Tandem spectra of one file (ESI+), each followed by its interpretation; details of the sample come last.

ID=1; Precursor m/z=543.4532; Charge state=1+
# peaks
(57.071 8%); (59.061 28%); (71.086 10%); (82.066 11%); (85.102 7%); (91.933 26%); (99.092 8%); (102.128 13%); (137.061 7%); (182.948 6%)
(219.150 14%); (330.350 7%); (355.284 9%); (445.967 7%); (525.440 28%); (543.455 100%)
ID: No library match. Formula: undetermined. Fragments with one fitting formula: 102.128 C6H16N+, 82.066 C5H8N+, 59.061 C2H7N2+. Retention 8.0 min.

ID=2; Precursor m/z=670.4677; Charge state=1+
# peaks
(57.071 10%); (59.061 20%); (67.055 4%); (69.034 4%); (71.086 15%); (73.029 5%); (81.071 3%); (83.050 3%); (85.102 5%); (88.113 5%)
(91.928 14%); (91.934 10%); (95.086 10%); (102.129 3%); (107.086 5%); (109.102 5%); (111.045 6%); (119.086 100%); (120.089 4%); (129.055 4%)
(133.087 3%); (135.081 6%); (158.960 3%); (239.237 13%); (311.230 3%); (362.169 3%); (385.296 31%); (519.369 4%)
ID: Fragments: 385.296 C22H41O5+, 119.086 C9H11+, 71.086 C5H11+. Likely formula C40H60O7 ([M+NH4]+, ion C40H64NO7+). Retention 8.3 min.

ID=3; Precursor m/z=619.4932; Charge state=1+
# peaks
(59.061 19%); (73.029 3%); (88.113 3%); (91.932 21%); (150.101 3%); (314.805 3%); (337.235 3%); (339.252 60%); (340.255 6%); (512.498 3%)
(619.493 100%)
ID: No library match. Formula: undetermined. Fragments with one fitting formula: 88.113 C5H14N+, 73.029 C3H5O2+, 59.061 C2H7N2+. Retention 8.4 min.

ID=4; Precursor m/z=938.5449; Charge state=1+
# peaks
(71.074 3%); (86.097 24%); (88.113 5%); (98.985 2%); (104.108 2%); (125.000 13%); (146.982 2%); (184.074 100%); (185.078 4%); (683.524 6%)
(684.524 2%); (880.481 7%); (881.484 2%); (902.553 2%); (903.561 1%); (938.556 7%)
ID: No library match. Formula: undetermined. Fragments with one fitting formula: 88.113 C5H14N+, 86.097 C5H12N+. Retention 8.4 min.

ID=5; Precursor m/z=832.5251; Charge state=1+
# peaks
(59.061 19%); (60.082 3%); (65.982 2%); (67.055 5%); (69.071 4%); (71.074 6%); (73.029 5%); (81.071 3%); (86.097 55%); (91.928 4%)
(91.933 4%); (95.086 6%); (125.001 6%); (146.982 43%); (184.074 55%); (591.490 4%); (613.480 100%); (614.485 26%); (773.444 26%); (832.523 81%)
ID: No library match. Formula: undetermined. Fragments with one fitting formula: 95.086 C7H11+, 86.097 C5H12N+, 59.061 C2H7N2+. Retention 8.4 min.

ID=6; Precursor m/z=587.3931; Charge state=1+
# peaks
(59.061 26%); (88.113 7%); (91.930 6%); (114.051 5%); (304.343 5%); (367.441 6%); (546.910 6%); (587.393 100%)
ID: Tentative composition C33H56NaO7+. This ion alone may not settle the call. Retention 8.1 min.

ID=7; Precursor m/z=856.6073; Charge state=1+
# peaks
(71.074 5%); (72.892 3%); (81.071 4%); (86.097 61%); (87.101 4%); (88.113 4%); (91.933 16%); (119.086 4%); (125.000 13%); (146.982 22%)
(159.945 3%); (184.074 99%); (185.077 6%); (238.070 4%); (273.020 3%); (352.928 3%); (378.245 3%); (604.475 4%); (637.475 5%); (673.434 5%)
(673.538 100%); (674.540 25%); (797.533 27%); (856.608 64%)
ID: Tentative composition C45H88NNaO10P+. Class: Glycerophospholipids. This ion alone may not settle the call. Retention 8.4 min.

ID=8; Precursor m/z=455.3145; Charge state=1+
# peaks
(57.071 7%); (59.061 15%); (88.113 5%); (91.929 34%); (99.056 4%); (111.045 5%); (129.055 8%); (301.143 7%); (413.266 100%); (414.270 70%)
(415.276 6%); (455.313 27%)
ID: Tentative composition C27H44NaO4+. Retention 8.2 min.

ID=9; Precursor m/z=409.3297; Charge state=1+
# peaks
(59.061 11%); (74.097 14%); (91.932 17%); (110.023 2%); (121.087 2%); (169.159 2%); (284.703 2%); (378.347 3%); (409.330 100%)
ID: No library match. Formula: undetermined. Fragments with one fitting formula: 121.087 C5H13O3+, 74.097 C4H12N+, 59.061 C2H7N2+. Retention 8.4 min.

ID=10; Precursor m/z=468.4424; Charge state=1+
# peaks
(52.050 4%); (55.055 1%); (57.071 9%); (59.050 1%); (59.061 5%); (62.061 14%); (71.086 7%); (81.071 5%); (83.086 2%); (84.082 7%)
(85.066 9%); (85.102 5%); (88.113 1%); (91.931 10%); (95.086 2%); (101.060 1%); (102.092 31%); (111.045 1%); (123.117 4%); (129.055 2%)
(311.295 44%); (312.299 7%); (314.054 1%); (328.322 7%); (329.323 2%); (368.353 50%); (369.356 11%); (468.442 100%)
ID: Main product ions: 368.353 C23H46NO2+, 311.295 C20H39O2+, 102.092 C5H12NO+, 85.066 C5H9O+, 62.061 C2H8NO+, 57.071 C4H9+. Tentatively CCCCCCCCCCCCCCCCCC(=O)OCCN1C(C)(C)CC(O)CC1(C)C or a related isomer (C29H57NO3, [M+H]+). Class: Fatty Acyls. Retention 8.4 min.
Structure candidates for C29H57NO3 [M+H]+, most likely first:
  CCCCCCCCCCCCCCCCCC(=O)OCCN1C(C)(C)CC(O)CC1(C)C, p=70%
  something else, p=30%

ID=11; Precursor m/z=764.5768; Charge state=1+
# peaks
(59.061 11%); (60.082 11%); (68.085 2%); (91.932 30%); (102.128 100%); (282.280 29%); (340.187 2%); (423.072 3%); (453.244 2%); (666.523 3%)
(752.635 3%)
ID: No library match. Formula: undetermined. Fragments with one fitting formula: 102.128 C6H16N+, 60.082 C3H10N+, 59.061 C2H7N2+. Retention 8.4 min.

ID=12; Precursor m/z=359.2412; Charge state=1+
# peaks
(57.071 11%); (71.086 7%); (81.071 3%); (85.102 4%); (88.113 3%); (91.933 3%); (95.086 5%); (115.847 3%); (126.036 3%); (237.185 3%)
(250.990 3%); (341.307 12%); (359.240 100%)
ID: Likely formula C17H36O6 ([M+Na]+, ion C17H36NaO6+). This ion alone may not settle the call. Retention 8.0 min.

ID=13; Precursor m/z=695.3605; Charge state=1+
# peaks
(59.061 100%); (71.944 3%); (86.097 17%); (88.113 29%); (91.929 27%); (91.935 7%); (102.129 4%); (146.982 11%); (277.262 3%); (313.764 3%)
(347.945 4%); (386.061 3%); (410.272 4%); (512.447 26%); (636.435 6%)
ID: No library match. Formula: undetermined. Fragments with one fitting formula: 88.113 C5H14N+, 86.097 C5H12N+, 59.061 C2H7N2+. Retention 8.4 min.

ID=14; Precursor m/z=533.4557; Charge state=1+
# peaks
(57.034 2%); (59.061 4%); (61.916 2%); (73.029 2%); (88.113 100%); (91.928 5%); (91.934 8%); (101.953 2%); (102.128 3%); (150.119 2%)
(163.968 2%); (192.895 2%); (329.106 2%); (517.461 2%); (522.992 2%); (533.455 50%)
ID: The ion is C32H62NaO4+. This ion alone may not settle the call. Some main peaks are unassigned, so the spectrum may be mixed. Retention 8.2 min.

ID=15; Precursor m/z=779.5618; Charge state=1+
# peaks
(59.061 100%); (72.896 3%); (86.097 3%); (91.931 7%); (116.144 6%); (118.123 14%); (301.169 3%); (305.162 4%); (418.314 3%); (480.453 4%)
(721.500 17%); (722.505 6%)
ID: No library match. Formula: undetermined. Fragments with one fitting formula: 118.123 C6H16NO+, 116.144 C7H18N+, 59.061 C2H7N2+. Retention 8.2 min.

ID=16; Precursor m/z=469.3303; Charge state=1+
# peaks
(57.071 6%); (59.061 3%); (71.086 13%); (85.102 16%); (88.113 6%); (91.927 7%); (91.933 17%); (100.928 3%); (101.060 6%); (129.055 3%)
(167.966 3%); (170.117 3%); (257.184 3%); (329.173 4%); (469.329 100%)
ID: Tentative composition C28H46NaO4+. This ion alone may not settle the call. Retention 8.2 min.

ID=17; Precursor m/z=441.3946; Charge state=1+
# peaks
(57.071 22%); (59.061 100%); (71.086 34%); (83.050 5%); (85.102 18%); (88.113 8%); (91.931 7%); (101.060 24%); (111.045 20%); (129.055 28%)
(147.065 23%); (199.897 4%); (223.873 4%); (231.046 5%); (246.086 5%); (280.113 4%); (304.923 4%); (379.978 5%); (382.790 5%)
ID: Assigned ions: 129.055 C6H9O3+, 71.086 C5H11+. Likely formula C27H52O4 ([M+H]+, ion C27H53O4+). Class: Fatty Acyls. Retention 8.1 min.
Structure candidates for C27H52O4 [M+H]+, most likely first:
  CCCCCCCCCCCCCOC(=O)CCCCC(=O)OCCCCCCCC (in silico), p=14%
  something else, p=86%

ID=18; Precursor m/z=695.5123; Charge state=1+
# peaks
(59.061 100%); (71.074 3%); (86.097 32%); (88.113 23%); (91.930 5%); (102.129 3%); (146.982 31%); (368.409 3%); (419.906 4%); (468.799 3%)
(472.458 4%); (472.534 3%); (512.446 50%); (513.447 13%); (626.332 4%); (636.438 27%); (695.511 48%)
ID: Assigned ions: 146.982 C2H5NaO4P+, 86.097 C5H12N+, 59.061 C2H7N2+. Likely formula C37H73N2O6P ([M+Na]+, ion C37H73N2NaO6P+). Retention 8.4 min.

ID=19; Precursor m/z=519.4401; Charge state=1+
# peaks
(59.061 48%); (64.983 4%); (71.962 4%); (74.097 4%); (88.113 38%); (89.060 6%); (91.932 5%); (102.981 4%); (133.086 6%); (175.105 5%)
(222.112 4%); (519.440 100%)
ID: Tentative composition C31H60NaO4+. This ion alone may not settle the call. Retention 8.0 min.

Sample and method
Sample origin: Homo sapiens
Instrument: Q-Exactive
Preparation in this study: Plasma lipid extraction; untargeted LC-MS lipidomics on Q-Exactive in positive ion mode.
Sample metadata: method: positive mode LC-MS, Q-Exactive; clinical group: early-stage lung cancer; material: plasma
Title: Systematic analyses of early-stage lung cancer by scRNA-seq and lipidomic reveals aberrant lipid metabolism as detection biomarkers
